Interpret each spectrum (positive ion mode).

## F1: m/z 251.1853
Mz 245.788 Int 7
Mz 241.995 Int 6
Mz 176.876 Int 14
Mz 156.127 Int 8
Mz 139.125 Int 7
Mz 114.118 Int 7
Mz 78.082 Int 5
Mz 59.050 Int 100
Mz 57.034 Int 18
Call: Ion C12H27O5+, likely [M+H]+ of C12H26O5; structure open. Class: Organooxygen compounds. This scan alone may not settle the call. Retention time: 1002 s. Energy setting: 35.
Annotated peaks: 59.050 C3H7O+; 57.034 C3H5O+
Ranked candidates for C12H26O5 [M+H]+: Tetrapropylene glycol, CC(O)COC(C)COC(C)COC(C)CO, p=0.48; CC(O)COCC(C)OC(C)COCC(C)O, p=0.06; 1-[2-[2-(2-hydroxypropoxy)propoxy]propoxy]propan-2-ol, CC(O)COCC(C)OCC(C)OCC(C)O, p=0.05; 3-[3-[3-(3-hydroxypropoxy)propoxy]propoxy]propan-1-ol, OCCCOCCCOCCCOCCCO, p=0.03; other, p=0.38

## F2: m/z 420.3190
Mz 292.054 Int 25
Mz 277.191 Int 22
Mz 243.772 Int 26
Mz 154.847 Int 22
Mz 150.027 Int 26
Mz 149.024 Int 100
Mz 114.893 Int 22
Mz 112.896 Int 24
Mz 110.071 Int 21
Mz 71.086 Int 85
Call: Ion formula C26H43O4+; adduct and structure open. The selected precursor is its M+1 isotope peak. Retention time: 1003 s. Energy setting: 35.

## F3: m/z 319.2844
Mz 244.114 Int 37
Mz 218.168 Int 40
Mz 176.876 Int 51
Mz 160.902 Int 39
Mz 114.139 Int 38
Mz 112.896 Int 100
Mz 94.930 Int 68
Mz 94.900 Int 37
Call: Tentative composition C18H39O4+. Another ion of the same compound would help confirm this. Much of the strong signal is not assigned to this ion. Retention time: 1003 s. Energy setting: 35.

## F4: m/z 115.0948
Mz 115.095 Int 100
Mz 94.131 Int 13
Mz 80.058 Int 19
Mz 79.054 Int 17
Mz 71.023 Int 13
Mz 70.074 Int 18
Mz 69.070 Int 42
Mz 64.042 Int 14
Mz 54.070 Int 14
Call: Ion formula C6H12NO+; adduct and structure open. The selected precursor is its M+1 isotope peak. The spectrum may be mixed. Retention time: 1004 s. Energy setting: 35.

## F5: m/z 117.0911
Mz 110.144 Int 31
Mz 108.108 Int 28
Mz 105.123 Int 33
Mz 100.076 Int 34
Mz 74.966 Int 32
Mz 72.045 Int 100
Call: Ion C6H13O2+, likely [M+H]+ of C6H12O2; structure open. Much of the strong signal is not assigned to this ion. Retention time: 1002 s. Energy setting: 35.

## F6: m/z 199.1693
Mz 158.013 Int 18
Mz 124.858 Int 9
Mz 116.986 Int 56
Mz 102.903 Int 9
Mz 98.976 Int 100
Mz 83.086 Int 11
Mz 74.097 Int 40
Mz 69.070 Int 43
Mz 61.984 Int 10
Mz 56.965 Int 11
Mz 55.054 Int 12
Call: Tentative composition C12H23O2+. Much of the strong signal is not assigned to this ion. Retention time: 1004 s. Energy setting: 35.

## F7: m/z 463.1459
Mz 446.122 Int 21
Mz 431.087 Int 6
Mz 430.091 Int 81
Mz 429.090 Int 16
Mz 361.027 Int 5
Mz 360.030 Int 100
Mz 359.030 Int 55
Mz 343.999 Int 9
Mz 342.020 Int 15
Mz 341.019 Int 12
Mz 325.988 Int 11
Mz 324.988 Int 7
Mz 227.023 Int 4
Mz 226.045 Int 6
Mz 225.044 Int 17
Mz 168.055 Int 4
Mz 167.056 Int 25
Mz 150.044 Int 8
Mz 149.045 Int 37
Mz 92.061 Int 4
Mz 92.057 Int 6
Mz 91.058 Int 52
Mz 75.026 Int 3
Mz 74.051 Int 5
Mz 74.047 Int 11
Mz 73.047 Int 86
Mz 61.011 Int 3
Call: Reads as siloxane background ion. Retention time: 1004 s. Energy setting: 35.

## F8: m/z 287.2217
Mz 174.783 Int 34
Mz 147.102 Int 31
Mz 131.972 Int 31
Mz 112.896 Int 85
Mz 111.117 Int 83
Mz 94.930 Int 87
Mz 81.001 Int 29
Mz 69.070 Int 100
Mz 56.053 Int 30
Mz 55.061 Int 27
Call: [M+H]+ of C16H30O4, probably 2,2,4-Trimethyl-1,3-pentadienol diisobutyrate, CC(C)C(=O)OCC(C)(C)C(OC(=O)C(C)C)C(C)C. Much of the strong signal is not assigned to this ion. Retention time: 1004 s. Energy setting: 35.

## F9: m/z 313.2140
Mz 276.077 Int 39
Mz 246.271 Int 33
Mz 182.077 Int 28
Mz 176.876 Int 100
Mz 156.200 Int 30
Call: Ion formula C16H34KO3+; adduct and structure open. Another ion of the same compound would help confirm this. Much of the strong signal is not assigned to this ion. Retention time: 1001 s. Energy setting: 35.

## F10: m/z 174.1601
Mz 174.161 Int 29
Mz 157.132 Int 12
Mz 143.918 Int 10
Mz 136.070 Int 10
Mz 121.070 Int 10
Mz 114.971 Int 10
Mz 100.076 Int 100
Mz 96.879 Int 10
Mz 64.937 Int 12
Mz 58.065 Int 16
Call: Ion C8H20N3O+, likely [M+H]+ of C8H19N3O; structure open. This scan alone may not settle the call. Retention time: 1001 s. Energy setting: 35.
Annotated peaks: 174.161 precursor; 100.076 C5H10NO+ (C3H10N2 lost); 58.065 C3H8N+
Ranked candidates for C8H19N3O [M+H]+: N-[3-(3-aminopropylamino)propyl]acetamide, CC(=O)NCCCNCCCN, p=0.22; CC(=O)NCCCCNCCN (in silico), p=0.09; 5-(3-aminopropylamino)pentanamide, NCCCNCCCCC(N)=O, p=0.06; other, p=0.63

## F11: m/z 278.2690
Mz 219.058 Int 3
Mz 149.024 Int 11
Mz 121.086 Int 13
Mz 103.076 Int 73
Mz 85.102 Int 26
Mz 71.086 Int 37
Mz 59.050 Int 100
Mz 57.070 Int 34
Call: [M+NH4]+ of C15H32O3; a weak lead is 1-[2-(2-methoxyethoxy)ethoxy]decane, CCCCCCCCCCOCCOCCOC or something close to it. Class: Organooxygen compounds. Retention time: 1004 s. Energy setting: 35.
Annotated peaks: 121.086 C5H13O3+; 103.076 C5H11O2+; 85.102 C6H13+; 71.086 C5H11+; 59.050 C3H7O+; 57.070 C4H9+
Ranked candidates for C15H32O3 [M+NH4]+: 1-[2-(2-methoxyethoxy)ethoxy]decane, CCCCCCCCCCOCCOCCOC, p=0.52; 2-(1-decoxypropan-2-yloxy)ethanol, CCCCCCCCCCOCC(C)OCCO, p=0.04; other, p=0.44

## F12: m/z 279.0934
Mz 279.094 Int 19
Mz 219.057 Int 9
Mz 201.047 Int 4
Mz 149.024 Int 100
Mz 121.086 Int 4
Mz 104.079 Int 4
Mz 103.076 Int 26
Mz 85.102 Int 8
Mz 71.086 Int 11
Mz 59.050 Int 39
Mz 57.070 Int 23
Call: Tentative composition C18H16OP+. Much of the strong signal is not assigned to this ion. The spectrum may be mixed. Retention time: 1004 s. Energy setting: 35.

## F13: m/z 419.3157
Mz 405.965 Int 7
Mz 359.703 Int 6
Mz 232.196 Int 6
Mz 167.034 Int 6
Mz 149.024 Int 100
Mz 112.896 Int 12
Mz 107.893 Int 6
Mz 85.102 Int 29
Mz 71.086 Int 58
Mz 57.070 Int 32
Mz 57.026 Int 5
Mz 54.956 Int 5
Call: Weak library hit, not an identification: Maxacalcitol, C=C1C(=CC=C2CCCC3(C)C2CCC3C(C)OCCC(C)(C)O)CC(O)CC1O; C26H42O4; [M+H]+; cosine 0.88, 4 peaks. Candidate ion formulas, none certain: C26H43O4+ (score 0.85, explains 63%). Top candidate: [M+H]+ of C26H42O4. Under C26H43O4+: assigned ions: 167.034 C8H7O4+, 149.024 C8H5O3+, 85.102 C6H13+, 71.086 C5H11+, 57.070 C4H9+. Retention time: 1002 s. Energy setting: 35.

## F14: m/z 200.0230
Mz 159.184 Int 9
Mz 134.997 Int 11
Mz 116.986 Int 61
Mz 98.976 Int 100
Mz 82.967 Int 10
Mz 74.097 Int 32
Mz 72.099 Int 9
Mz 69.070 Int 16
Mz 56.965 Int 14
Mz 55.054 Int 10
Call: Reads as inorganic or metal-containing ion. Retention time: 1004 s. Energy setting: 35.

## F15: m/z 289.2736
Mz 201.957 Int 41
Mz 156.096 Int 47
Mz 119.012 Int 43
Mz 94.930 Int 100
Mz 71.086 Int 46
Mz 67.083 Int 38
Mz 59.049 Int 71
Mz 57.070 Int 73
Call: Tentative composition C17H37O3+. Retention time: 1001 s. Energy setting: 35.

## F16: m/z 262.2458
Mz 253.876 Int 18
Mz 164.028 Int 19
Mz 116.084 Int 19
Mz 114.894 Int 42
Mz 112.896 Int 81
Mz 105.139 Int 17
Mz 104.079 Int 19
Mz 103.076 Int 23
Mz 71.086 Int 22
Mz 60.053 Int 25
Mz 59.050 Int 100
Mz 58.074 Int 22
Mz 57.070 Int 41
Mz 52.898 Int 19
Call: Ion formula C15H33O3+; adduct and structure open. The selected precursor is its M+1 isotope peak. Retention time: 1002 s. Energy setting: 35.

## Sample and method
Organism or sample type: Vibrio cholerae
Acquired on: Thermo Fusion Orbitrap
Sample: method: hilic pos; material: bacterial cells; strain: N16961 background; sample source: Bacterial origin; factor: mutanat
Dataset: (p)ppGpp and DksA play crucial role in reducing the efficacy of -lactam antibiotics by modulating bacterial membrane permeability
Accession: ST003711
